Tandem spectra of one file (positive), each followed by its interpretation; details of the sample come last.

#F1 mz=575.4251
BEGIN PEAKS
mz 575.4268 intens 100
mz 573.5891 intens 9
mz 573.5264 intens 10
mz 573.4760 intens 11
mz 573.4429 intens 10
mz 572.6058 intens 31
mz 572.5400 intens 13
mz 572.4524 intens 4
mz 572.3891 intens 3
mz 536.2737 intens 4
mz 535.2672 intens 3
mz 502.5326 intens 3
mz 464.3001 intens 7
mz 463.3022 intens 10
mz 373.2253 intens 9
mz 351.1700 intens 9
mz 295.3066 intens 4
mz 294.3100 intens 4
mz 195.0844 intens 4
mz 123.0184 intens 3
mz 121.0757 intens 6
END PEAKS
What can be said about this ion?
Small ions: 123.0184 C5H3N2O2+, 121.0757 C7H9N2+. RT = 7.5 min

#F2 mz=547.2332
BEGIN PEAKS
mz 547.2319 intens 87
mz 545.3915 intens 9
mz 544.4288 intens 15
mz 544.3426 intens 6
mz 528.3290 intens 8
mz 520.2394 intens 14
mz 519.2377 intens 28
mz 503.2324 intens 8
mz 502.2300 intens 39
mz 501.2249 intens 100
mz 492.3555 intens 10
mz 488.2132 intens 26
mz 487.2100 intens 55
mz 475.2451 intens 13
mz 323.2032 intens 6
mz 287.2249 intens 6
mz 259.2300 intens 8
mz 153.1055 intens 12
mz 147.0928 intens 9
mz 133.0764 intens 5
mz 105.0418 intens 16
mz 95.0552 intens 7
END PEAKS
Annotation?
Precursor loses CO to 519.2377, C2H4O2 to 487.2100. Small ions: 133.0764 C8H9N2+. RT = 5.2 min

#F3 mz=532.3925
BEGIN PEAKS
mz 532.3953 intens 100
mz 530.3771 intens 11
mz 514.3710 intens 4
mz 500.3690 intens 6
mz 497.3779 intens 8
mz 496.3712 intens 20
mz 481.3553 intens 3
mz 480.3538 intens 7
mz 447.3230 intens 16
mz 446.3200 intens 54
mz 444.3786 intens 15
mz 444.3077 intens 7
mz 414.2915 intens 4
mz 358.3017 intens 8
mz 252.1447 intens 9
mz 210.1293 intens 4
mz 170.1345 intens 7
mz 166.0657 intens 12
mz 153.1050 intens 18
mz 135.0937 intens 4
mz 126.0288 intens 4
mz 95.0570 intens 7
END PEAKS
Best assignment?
Precursor loses 2 H2O to 496.3712. Small ions: 166.0657 C12H8N+. RT = 4.6 min

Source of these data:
Species: Moorena bouillonii
Mass spectrometer: impact HD
Sample: setting: Guam; latitude and longitude as deposited: 13.45 N, 144.66 E; material: cyanobacterial biomass; extract: dichloromethane-methanol (2:1); shrimp association: nonshrimp
Data set: Moorena bouillonii extracts
